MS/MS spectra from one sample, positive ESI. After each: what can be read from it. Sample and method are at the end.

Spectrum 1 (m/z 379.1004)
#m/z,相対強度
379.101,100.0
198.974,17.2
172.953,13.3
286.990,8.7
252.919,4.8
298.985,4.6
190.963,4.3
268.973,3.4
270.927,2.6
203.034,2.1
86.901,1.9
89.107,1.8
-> Ion formula C13H24KO10+; adduct and structure open. Another ion of the same compound would help confirm this. Retention time: 4.1 min.

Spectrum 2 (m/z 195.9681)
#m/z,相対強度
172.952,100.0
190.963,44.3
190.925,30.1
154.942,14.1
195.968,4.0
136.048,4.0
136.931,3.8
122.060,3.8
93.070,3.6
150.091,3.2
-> Likely inorganic or metal-containing ion. A better scan would help confirm this. Retention time: 4.2 min.

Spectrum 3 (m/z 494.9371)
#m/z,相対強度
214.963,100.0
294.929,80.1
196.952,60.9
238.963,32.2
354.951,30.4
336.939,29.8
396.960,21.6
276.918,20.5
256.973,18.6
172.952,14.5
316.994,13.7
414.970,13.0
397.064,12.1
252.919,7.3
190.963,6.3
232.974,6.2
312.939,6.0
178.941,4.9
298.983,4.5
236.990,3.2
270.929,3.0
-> Likely inorganic or metal-containing ion. Retention time: 4.2 min.

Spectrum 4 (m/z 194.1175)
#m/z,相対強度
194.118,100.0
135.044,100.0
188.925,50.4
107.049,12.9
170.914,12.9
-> Mass differences fit C3H9N to 135.044. Tentatively (4-carboxyphenyl)methyl-trimethylazanium, C[N+](C)(C)Cc1ccc(C(=O)O)cc1 (C11H16NO2, [M]+). Retention time: 4.2 min.
Chance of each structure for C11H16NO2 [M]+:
  (4-carboxyphenyl)methyl-trimethylazanium, C[N+](C)(C)Cc1ccc(C(=O)O)cc1: 53%
  (3-carboxyphenyl)methyl-trimethylazanium, C[N+](C)(C)Cc1cccc(C(=O)O)c1: 3%
  none of these: 44%

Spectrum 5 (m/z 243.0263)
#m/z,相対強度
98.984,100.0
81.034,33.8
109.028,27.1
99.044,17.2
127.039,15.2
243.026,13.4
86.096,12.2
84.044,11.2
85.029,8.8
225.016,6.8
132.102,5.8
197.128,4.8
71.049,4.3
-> Low-mass fragments fit 109.028 C6H5O2+, 99.044 C5H7O2+, 81.034 C5H5O+. No formula scored well. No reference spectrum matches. Retention time: 4.3 min.

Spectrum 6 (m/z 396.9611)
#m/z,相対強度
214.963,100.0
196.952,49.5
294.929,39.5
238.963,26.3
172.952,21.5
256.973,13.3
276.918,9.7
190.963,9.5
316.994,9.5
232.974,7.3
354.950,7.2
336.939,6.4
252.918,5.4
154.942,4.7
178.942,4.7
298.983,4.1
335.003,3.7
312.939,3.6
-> Likely inorganic or metal-containing ion. Retention time: 4.3 min.

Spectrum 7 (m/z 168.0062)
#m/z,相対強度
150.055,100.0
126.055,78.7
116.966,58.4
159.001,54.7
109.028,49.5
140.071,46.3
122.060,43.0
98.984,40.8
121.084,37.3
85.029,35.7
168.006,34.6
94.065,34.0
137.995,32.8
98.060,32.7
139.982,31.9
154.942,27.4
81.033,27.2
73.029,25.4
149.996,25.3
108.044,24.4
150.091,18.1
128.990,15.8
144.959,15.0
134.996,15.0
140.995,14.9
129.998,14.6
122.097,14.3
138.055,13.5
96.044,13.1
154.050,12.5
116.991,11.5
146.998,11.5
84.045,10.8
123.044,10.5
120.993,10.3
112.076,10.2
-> Mass differences fit H2O to 149.996, HCN to 140.995, CH2O to 137.995. Low-mass fragments fit 85.029 C4H5O2+, 84.045 C4H6NO+, 73.029 C3H5O2+. No formula scored well. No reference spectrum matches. Retention time: 4.3 min.

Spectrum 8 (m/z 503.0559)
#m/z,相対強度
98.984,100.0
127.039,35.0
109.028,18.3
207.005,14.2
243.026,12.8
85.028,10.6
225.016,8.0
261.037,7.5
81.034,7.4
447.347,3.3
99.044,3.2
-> Tentatively O=P(O)(O)OCC1OC(OC2C(COP(=O)(O)O)OC(O)C(O)C2O)C(O)C(O)C1O or a related isomer (C12H24O17P2, [M+H]+). Class: Organooxygen compounds. Retention time: 4.3 min.
Chance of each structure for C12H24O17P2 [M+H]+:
  O=P(O)(O)OCC1OC(OC2C(COP(=O)(O)O)OC(O)C(O)C2O)C(O)C(O)C1O: 18%
  O=P(O)(O)OCC1OC(OC2OC(COP(=O)(O)O)C(O)C(O)C2O)C(O)C(O)C1O: 10%
  O=P(O)(O)OCC1OC(OP(=O)(O)OCC2OC(O)C(O)C(O)C2O)C(O)C(O)C1O: 9%
  O=C(COP(=O)(O)OCC(=O)C(O)C(O)C(O)COP(=O)(O)O)C(O)C(O)C(O)CO: 9%
  O=P(O)(O)OC1C(O)C(O)C(O)C(O)C1OC1C(O)C(O)C(O)C(O)C1OP(=O)(O)O: 5%
  none of these: 49%

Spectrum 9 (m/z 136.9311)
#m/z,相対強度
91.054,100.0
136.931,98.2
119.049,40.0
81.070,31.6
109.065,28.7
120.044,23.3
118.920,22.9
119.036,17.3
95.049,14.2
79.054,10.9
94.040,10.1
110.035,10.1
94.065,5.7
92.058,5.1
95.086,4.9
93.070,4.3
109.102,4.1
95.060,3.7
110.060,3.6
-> Mass differences fit H2O to 118.920. No formula scored well. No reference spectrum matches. Retention time: 4.4 min.

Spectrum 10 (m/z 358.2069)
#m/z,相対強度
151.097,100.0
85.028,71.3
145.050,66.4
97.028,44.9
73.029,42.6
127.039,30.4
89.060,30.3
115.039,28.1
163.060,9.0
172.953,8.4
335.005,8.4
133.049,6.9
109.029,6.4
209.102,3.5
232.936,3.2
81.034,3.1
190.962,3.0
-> Low-mass fragments fit 151.097 C6H15O4+, 145.050 C6H9O4+, 85.028 C4H5O2+. No formula scored well. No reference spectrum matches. Retention time: 4.4 min.

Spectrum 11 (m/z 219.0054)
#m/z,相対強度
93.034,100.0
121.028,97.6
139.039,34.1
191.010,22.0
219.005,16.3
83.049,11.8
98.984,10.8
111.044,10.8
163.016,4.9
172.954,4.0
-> Mass differences fit CO to 191.010, HPO3 to 139.039, H3PO4 to 121.028. Likely formula C7H7O6P ([M+H]+, ion C7H8O6P+). Retention time: 4.4 min.

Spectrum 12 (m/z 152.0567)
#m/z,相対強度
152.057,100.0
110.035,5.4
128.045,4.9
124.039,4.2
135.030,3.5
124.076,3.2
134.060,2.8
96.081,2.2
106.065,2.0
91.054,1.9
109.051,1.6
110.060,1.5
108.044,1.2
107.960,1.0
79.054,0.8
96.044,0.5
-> Mass differences fit NH3 to 135.030, HNCO to 109.051. Ion formula C5H6N5O+; adduct and structure open. Retention time: 4.4 min.

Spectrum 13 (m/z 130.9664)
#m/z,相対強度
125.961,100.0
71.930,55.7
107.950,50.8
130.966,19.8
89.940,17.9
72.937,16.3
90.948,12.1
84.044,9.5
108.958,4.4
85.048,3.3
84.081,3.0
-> Likely inorganic or metal-containing ion. Retention time: 4.5 min.

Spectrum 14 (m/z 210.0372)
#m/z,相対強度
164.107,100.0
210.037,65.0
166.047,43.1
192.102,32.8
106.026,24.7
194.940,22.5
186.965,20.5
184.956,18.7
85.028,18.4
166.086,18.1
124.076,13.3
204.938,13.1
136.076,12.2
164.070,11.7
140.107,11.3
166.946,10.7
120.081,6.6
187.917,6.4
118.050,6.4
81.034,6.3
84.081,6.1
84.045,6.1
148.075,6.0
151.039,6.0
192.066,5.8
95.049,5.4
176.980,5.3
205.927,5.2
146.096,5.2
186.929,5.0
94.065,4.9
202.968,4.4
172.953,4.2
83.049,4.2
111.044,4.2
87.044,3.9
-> Mass differences fit CO2 to 166.047. Likely formula C7H9NO5 ([M+Na]+, ion C7H9NNaO5+). Retention time: 4.5 min.

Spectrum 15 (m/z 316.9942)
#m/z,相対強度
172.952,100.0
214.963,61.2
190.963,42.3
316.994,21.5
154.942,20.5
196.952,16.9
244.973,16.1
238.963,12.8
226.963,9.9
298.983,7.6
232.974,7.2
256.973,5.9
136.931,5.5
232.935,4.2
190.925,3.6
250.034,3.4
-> Likely inorganic or metal-containing ion. Retention time: 4.5 min.

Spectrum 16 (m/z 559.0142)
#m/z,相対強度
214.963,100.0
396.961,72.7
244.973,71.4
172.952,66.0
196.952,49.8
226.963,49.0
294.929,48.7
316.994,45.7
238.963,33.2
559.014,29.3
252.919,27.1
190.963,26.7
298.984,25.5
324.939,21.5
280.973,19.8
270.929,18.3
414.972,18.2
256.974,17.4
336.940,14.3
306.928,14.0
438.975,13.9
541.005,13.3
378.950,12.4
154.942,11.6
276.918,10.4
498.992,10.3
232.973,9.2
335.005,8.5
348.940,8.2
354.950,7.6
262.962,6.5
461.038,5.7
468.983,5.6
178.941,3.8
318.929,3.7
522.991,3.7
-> Likely inorganic or metal-containing ion. Retention time: 4.6 min.

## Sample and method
Organism: Solanum lycopersicum
Instrument: Q Exactive
Study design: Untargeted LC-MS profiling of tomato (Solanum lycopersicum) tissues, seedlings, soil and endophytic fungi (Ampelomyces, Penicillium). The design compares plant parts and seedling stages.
Material: Seedling
Time: 48h
Extract: methanol-water (1:1)
Method: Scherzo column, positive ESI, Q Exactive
Data set: Tomato Endophyte Positive Mode
Keywords: Tomato, Endophyte
Repository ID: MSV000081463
